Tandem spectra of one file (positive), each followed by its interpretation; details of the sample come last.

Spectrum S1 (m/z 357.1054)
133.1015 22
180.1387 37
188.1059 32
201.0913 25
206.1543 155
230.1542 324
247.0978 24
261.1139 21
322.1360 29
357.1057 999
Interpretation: The ion is C16H18N2NaO6+. Another ion of the same compound would help confirm this. It comes off at 3.6 min.

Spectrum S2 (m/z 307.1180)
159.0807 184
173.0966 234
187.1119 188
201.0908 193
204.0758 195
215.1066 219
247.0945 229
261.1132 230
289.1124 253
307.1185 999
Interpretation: The ion is C16H19O6+. A better scan would help confirm this. It comes off at 3.5 min.
Fragment ions: 159.0807 C11H11O+ loss of C5H8O5 | 173.0966 C12H13O+ loss of C4H6O5 | 187.1119 C13H15O+ loss of C3H4O5 | 215.1066 C14H15O2+ loss of C2H4O4 | 261.1132 C15H17O4+ loss of CH2O2 | 307.1185 C16H19O6+ precursor

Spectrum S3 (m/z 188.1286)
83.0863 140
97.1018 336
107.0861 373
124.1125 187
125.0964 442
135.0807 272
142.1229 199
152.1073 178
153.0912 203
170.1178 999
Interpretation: [M+H]+ of C9H17NO3; best candidate, uncertain: 9-amino-9-oxononanoic acid, NC(=O)CCCCCCCC(=O)O. It comes off at 3.2 min.
Fragment ions: 83.0863 C6H11+ loss of C3H7NO3 | 97.1018 C7H13+ loss of C2H5NO3 | 107.0861 C8H11+ loss of CH7NO3 | 124.1125 C8H14N+ loss of CH2O2 + H2O | 125.0964 C8H13O+ loss of CH5NO2 | 135.0807 C9H11O+ loss of 2 H2O + NH3 | 142.1229 C8H16NO+ loss of CH2O2 | 152.1073 C9H14NO+ loss of 2 H2O | 153.0912 C9H13O2+ loss of H2O + NH3 | 170.1178 C9H16NO2+ loss of H2O
Structure candidates for C9H17NO3 [M+H]+, most likely first: 9-amino-9-oxononanoic acid, NC(=O)CCCCCCCC(=O)O, p=0.53 | 8-amino-7-oxononanoic acid, CC(N)C(=O)CCCCCC(=O)O, p=0.07 | 8-amino-2-methyl-8-oxooctanoic acid, CC(CCCCCC(N)=O)C(=O)O, p=0.05 | none of these, p=0.35

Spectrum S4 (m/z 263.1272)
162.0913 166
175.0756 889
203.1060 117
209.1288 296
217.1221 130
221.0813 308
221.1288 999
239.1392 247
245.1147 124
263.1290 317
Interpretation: The ion is C15H19O4+. It comes off at 3.4 min.

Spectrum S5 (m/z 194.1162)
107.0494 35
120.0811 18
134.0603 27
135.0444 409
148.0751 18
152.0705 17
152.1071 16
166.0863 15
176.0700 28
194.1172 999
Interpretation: Tentative composition C9H17NNaO2+. Another ion of the same compound would help confirm this. It comes off at 3.3 min.

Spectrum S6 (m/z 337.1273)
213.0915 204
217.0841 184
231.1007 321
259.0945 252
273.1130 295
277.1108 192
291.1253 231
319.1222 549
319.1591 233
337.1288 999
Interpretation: The ion is C17H21O7+. A better scan would help confirm this. It comes off at 3.4 min.
Fragment ions: 213.0915 C14H13O2+ loss of C3H8O5 | 273.1130 C16H17O4+ loss of CH2O2 + H2O | 291.1253 C16H19O5+ loss of CH2O2 | 337.1288 C17H21O7+ precursor

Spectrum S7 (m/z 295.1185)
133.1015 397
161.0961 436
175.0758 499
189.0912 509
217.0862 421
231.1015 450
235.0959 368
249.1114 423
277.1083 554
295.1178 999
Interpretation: Tentative composition C15H19O6+. It comes off at 3.4 min.
Fragment ions: 133.1015 C10H13+ loss of C5H6O6 | 161.0961 C11H13O+ loss of C4H6O5 | 175.0758 C11H11O2+ loss of C4H8O4 | 189.0912 C12H13O2+ loss of C3H6O4 | 217.0862 C13H13O3+ loss of C2H6O3 | 231.1015 C14H15O3+ loss of CH2O2 + H2O | 277.1083 C15H17O5+ loss of H2O | 295.1178 C15H19O6+ precursor

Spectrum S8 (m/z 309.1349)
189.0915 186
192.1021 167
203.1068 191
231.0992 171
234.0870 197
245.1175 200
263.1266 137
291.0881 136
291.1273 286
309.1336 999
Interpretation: The ion is C16H21O6+. A better scan would help confirm this. It comes off at 3.2 min.
Fragment ions: 189.0915 C12H13O2+ loss of C4H8O4 | 203.1068 C13H15O2+ loss of C3H6O4 | 245.1175 C15H17O3+ loss of CH2O2 + H2O | 309.1336 C16H21O6+ precursor

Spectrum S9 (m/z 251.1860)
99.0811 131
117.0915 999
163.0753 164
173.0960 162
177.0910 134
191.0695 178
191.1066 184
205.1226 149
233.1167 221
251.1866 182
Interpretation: C12H27O5+; most likely C12H26O5 as [M+H]+. No structure assigned. It comes off at 3.4 min.

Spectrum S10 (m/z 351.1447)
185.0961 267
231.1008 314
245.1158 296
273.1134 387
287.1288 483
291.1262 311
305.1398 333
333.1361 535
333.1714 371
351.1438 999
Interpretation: C18H23O7+; most likely C18H22O7 as [M+H]+. No structure assigned. It comes off at 3.6 min.
Fragment ions: 185.0961 C13H13O+ loss of C5H10O6 | 273.1134 C16H17O4+ loss of C2H6O3 | 287.1288 C17H19O4+ loss of CH2O2 + H2O | 305.1398 C17H21O5+ loss of CH2O2 | 333.1361 C18H21O6+ loss of H2O | 351.1438 C18H23O7+ precursor

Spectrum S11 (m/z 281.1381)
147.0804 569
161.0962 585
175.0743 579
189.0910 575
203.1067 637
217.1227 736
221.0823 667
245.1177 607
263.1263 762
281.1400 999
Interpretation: C15H21O5+; most likely C15H20O5 as [M+H]+. No structure assigned. It comes off at 3.3 min.
Fragment ions: 147.0804 C10H11O+ loss of C5H10O4 | 161.0962 C11H13O+ loss of C4H8O4 | 189.0910 C12H13O2+ loss of C3H8O3 | 203.1067 C13H15O2+ loss of C2H6O3 | 217.1227 C14H17O2+ loss of CH2O2 + H2O | 221.0823 C12H13O4+ loss of C3H8O | 245.1177 C15H17O3+ loss of 2 H2O | 281.1400 C15H21O5+ precursor

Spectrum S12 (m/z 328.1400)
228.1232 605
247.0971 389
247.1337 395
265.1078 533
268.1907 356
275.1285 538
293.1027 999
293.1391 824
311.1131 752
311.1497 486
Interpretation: Tentative composition C15H22NO7+. It comes off at 3.4 min.
Fragment ions: 228.1232 C11H18NO4+ loss of C4H4O3 | 247.0971 C14H15O4+ loss of CH7NO3 | 265.1078 C14H17O5+ loss of CH5NO2 | 293.1027 C15H17O6+ loss of H2O + NH3 | 311.1131 C15H19O7+ loss of NH3

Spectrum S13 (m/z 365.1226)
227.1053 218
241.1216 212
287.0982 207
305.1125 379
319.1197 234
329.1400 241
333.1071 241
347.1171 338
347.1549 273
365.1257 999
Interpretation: Likely calcium adduct ion: CaC16H25N2O3S+. It comes off at 3.2 min.

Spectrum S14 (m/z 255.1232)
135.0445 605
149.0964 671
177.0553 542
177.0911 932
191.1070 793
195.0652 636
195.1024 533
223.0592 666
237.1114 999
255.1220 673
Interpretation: Precursor loses C2H4O2 to 195.1024, CH2O2 + H2O to 191.1070. It comes off at 3.3 min.

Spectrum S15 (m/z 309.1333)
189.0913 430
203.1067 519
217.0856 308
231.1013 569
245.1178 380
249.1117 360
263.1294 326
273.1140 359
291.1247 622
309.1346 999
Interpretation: C16H21O6+; most likely C16H20O6 as [M+H]+. No structure assigned. It comes off at 3.6 min.
Fragment ions: 189.0913 C12H13O2+ loss of C4H8O4 | 203.1067 C13H15O2+ loss of C3H6O4 | 245.1178 C15H17O3+ loss of CH2O2 + H2O | 263.1294 C15H19O4+ loss of CH2O2 | 273.1140 C16H17O4+ loss of 2 H2O | 291.1247 C16H19O5+ loss of H2O | 309.1346 C16H21O6+ precursor

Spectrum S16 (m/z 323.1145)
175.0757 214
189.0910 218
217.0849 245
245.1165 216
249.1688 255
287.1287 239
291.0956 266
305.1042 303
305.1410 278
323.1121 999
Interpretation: Tentative composition C16H19O7+. A better scan would help confirm this. It comes off at 3.3 min.
Fragment ions: 175.0757 C11H11O2+ loss of C5H8O5 | 189.0910 C12H13O2+ loss of C4H6O5 | 305.1042 C16H17O6+ loss of H2O | 323.1121 C16H19O7+ precursor

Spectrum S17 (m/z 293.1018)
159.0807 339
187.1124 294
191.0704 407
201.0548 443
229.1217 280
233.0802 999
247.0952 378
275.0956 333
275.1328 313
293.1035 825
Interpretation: The ion is C15H17O6+. It comes off at 3.2 min.
Fragment ions: 159.0807 C11H11O+ loss of C4H6O5 | 187.1124 C13H15O+ loss of C2H2O5 | 191.0704 C11H11O3+ loss of C4H6O3 | 201.0548 C12H9O3+ loss of C3H8O3 | 293.1035 C15H17O6+ precursor

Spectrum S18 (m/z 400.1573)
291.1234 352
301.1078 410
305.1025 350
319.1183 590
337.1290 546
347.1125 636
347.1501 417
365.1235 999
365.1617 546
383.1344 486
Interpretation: No annotation. It comes off at 3.2 min.

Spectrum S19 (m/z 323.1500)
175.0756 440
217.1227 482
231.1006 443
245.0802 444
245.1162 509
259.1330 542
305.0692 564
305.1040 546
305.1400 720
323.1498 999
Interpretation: C17H23O6+; most likely C17H22O6 as [M+H]+. No structure assigned. It comes off at 3.5 min.
Fragment ions: 175.0756 C11H11O2+ loss of C6H12O4 | 217.1227 C14H17O2+ loss of C3H6O4 | 259.1330 C16H19O3+ loss of CH2O2 + H2O | 305.1400 C17H21O5+ loss of H2O | 323.1498 C17H23O6+ precursor
Structure candidates for C17H22O6 [M+H]+, most likely first: Tetraneurin A, C=C1C(=O)OC2C1CCC(COC(C)=O)C1(O)CCC(=O)C21C, p=0.18 | none of these, p=0.82

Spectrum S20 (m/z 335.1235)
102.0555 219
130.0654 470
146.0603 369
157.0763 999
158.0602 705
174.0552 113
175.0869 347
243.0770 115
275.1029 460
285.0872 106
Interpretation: Likely calcium adduct ion: CaC8H24N4O6Na+. It comes off at 3.6 min.

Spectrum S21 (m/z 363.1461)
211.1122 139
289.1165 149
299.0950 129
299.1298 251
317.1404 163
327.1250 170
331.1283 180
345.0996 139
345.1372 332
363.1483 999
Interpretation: Precursor loses H2O to 345.1372, 2 H2O to 327.1250, CH2O2 + H2O to 299.1298. It comes off at 3.3 min.

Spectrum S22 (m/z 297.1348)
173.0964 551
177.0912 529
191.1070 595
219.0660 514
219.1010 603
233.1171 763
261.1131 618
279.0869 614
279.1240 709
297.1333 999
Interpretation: Tentative composition C15H21O6+. It comes off at 3.3 min.
Fragment ions: 173.0964 C12H13O+ loss of C3H8O5 | 177.0912 C11H13O2+ loss of C4H8O4 | 191.1070 C12H15O2+ loss of C3H6O4 | 219.0660 C12H11O4+ loss of C3H10O2 | 233.1171 C14H17O3+ loss of CH2O2 + H2O | 261.1131 C15H17O4+ loss of 2 H2O | 279.1240 C15H19O5+ loss of H2O | 297.1333 C15H21O6+ precursor

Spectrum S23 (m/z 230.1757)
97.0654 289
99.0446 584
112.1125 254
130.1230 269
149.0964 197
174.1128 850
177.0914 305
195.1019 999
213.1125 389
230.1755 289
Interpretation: The ion is C12H24NO3+. It comes off at 3.2 min.
Fragment ions: 97.0654 C6H9O+ loss of C6H15NO2 | 99.0446 C5H7O2+ loss of C7H17NO | 112.1125 C7H14N+ loss of C5H10O3 | 130.1230 C7H16NO+ loss of C5H8O2 | 149.0964 C10H13O+ loss of C2H11NO2 | 174.1128 C8H16NO3+ loss of C4H8 | 230.1755 C12H24NO3+ precursor

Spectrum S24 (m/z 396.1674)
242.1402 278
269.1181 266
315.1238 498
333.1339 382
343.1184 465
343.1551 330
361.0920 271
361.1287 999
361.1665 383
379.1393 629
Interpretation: The ion is C19H26NO8+. A better scan would help confirm this. It comes off at 3.4 min.
Fragment ions: 242.1402 C12H20NO4+ loss of C7H6O4 | 269.1181 C17H17O3+ loss of C2H9NO5 | 315.1238 C18H19O5+ loss of CH7NO3 | 333.1339 C18H21O6+ loss of CH5NO2 | 343.1184 C19H19O6+ loss of 2 H2O + NH3 | 361.1287 C19H21O7+ loss of H2O + NH3 | 379.1393 C19H23O8+ loss of NH3

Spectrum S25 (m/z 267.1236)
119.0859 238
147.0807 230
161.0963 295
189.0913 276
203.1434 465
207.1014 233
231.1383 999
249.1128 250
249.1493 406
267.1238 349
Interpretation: Tentative composition C14H19O5+. It comes off at 3.6 min.
Fragment ions: 119.0859 C9H11+ loss of C5H8O5 | 147.0807 C10H11O+ loss of C4H8O4 | 161.0963 C11H13O+ loss of C3H6O4 | 189.0913 C12H13O2+ loss of C2H6O3 | 207.1014 C12H15O3+ loss of C2H4O2 | 249.1128 C14H17O4+ loss of H2O | 267.1238 C14H19O5+ precursor

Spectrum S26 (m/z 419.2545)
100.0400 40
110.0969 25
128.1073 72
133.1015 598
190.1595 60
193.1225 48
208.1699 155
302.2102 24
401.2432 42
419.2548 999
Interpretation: Candidate ion formulas, none certain: C23H35N2O5+, score 0.71. The first would be C23H34N2O5 as [M+H]+. Under C23H35N2O5+: peaks explained: 401.2432 C23H33N2O4+, 208.1699 C13H22NO+, 193.1225 C12H17O2+, 190.1595 C13H20N+, 133.1015 C10H13+, 128.1073 C7H14NO+, 110.0969 C7H12N+, 100.0400 C4H6NO2+. It comes off at 3.3 min.

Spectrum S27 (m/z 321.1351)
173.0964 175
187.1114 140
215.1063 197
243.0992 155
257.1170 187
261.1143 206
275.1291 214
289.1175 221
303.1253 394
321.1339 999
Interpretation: The ion is C17H21O6+. A better scan would help confirm this. It comes off at 3.5 min.
Fragment ions: 173.0964 C12H13O+ loss of C5H8O5 | 257.1170 C16H17O3+ loss of CH2O2 + H2O | 261.1143 C15H17O4+ loss of C2H4O2 | 275.1291 C16H19O4+ loss of CH2O2 | 303.1253 C17H19O5+ loss of H2O | 321.1339 C17H21O6+ precursor

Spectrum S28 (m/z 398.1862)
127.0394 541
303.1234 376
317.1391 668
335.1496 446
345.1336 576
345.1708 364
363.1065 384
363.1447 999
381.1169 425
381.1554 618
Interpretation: By mass alone: 127.0394 C6H7O3+. It comes off at 3.6 min.

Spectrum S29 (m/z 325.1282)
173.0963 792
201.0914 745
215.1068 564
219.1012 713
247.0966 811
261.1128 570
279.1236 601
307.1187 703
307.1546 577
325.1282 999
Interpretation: C16H21O7+; most likely C16H20O7 as [M+H]+. No structure assigned. It comes off at 3.5 min.
Fragment ions: 173.0963 C12H13O+ loss of C4H8O6 | 201.0914 C13H13O2+ loss of C3H8O5 | 215.1068 C14H15O2+ loss of C2H6O5 | 247.0966 C14H15O4+ loss of C2H6O3 | 261.1128 C15H17O4+ loss of CH2O2 + H2O | 279.1236 C15H19O5+ loss of CH2O2 | 307.1187 C16H19O6+ loss of H2O | 325.1282 C16H21O7+ precursor

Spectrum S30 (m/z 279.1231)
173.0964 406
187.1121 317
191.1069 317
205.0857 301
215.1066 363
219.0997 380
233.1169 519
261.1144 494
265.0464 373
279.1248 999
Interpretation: The ion is C15H19O5+. It comes off at 3.5 min.
Fragment ions: 173.0964 C12H13O+ loss of C3H6O4 | 187.1121 C13H15O+ loss of C2H4O4 | 191.1069 C12H15O2+ loss of C3H4O3 | 215.1066 C14H15O2+ loss of CH2O2 + H2O | 261.1144 C15H17O4+ loss of H2O | 279.1248 C15H19O5+ precursor

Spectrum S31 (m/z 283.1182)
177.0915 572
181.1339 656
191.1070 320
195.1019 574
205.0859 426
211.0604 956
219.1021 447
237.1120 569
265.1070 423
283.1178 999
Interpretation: Precursor loses CH2O2 + H2O to 219.1021. It comes off at 3.3 min.

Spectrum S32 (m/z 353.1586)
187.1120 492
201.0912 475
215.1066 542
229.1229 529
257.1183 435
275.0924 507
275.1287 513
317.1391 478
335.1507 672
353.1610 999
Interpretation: C18H25O7+; most likely C18H24O7 as [M+H]+. No structure assigned. It comes off at 3.6 min.
Fragment ions: 187.1120 C13H15O+ loss of C5H10O6 | 201.0912 C13H13O2+ loss of C5H12O5 | 215.1066 C14H15O2+ loss of C4H10O5 | 229.1229 C15H17O2+ loss of C3H8O5 | 257.1183 C16H17O3+ loss of C2H8O4 | 275.0924 C15H15O5+ loss of C3H10O2 | 275.1287 C16H19O4+ loss of C2H6O3 | 317.1391 C18H21O5+ loss of 2 H2O | 335.1507 C18H23O6+ loss of H2O | 353.1610 C18H25O7+ precursor

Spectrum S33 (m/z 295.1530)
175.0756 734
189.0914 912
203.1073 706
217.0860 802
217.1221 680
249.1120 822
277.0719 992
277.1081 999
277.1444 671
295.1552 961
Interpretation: C16H23O5+; most likely C16H22O5 as [M+H]+. No structure assigned. It comes off at 3.6 min.
Fragment ions: 175.0756 C11H11O2+ loss of C5H12O3 | 189.0914 C12H13O2+ loss of C4H10O3 | 203.1073 C13H15O2+ loss of C3H8O3 | 217.0860 C13H13O3+ loss of C3H10O2 | 249.1120 C14H17O4+ loss of C2H6O | 277.1444 C16H21O4+ loss of H2O | 295.1552 C16H23O5+ precursor

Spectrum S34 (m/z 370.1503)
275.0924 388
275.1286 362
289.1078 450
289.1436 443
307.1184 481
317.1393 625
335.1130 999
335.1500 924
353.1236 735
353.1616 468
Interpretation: C17H24NO8+; most likely C17H20O8 as [M+NH4]+. No structure assigned. It comes off at 3.5 min.
Fragment ions: 275.0924 C15H15O5+ loss of C2H9NO3 | 275.1286 C16H19O4+ loss of CH5NO4 | 289.1078 C16H17O5+ loss of CH7NO3 | 307.1184 C16H19O6+ loss of CH5NO2 | 335.1130 C17H19O7+ loss of H2O + NH3 | 353.1236 C17H21O8+ loss of NH3

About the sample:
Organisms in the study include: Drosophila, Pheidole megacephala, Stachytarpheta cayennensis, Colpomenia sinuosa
Instrument: Q Exactive
Preparation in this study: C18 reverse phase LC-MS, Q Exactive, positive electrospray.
Latitude and longitude as deposited: 21.63 N, 158.05 W
Material: seawater dissolved organic matter
Extract: methanol (100%)
Method: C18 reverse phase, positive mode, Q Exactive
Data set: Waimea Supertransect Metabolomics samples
